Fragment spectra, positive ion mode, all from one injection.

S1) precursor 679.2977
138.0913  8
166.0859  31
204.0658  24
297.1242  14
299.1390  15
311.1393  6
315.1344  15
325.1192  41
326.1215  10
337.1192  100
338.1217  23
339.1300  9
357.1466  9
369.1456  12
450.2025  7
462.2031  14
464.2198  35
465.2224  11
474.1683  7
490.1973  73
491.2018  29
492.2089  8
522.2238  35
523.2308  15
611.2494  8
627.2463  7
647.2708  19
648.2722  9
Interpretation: [M+H]+ of C35H42N4O10; best candidate, uncertain: Hv-NCC-1, COC(=O)C1C(=O)c2c([nH]c(Cc3[nH]c(C=O)c(C)c3CCO)c2C)C1c1[nH]c(CC2NC(=O)C(C(O)CO)=C2C)c(C)c1CCC(=O)O. tR 4.4 min.
Structure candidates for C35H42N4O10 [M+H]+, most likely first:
  Hv-NCC-1, COC(=O)C1C(=O)c2c([nH]c(Cc3[nH]c(C=O)c(C)c3CCO)c2C)C1c1[nH]c(CC2NC(=O)C(C(O)CO)=C2C)c(C)c1CCC(=O)O 69%
  other 31%
Peaks:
  m/z 647.2708 C34H39N4O9+ (loss of CH4O)
  m/z 627.2463 C34H35N4O8+ (loss of CH8O2)
  m/z 611.2494 C34H35N4O7+ (loss of CH8O3)
  m/z 523.2308 C25H35N2O10+
  m/z 522.2238 C28H32N3O7+
  m/z 490.1973 C27H28N3O6+
  m/z 462.2031 C26H28N3O5+
  m/z 450.2025 C25H28N3O5+
  m/z 369.1456 C20H21N2O5+
  m/z 337.1192 C19H17N2O4+
  m/z 325.1192 C18H17N2O4+
  m/z 315.1344 C17H19N2O4+
  m/z 311.1393 C18H19N2O3+
  m/z 299.1390 C17H19N2O3+
  m/z 297.1242 C17H17N2O3+
  m/z 204.0658 C11H10NO3+
  m/z 166.0859 C9H12NO2+
  m/z 138.0913 C8H12NO+

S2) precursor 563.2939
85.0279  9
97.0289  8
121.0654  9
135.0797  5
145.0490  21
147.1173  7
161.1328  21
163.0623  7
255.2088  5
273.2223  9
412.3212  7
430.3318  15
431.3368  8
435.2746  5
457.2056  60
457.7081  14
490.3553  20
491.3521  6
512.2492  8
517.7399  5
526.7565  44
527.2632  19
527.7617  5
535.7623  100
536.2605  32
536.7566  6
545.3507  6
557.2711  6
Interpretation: Low-mass fragments fit 161.1328 C12H17+, 147.1173 C11H15+, 121.0654 C8H9O+, 97.0289 C5H5O2+, 85.0279 C4H5O2+. tR 4.4 min.

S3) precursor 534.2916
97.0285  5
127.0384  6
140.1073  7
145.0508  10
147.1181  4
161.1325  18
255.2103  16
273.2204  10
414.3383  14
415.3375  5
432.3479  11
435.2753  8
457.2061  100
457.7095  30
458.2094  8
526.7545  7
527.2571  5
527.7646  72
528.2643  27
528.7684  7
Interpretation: Best ion formula, uncertain: C25H44NO11+. This ion alone may not settle the call. Some main peaks are unassigned, so the spectrum may be mixed. tR 4.4 min.

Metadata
Source given for the study: food metagenome
MS platform: maXis
Extract: ethanol
Method: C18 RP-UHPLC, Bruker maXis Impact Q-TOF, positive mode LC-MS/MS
Material: food and beverage
Project: Global Foodomics dataset 3500
Tags: food
MassIVE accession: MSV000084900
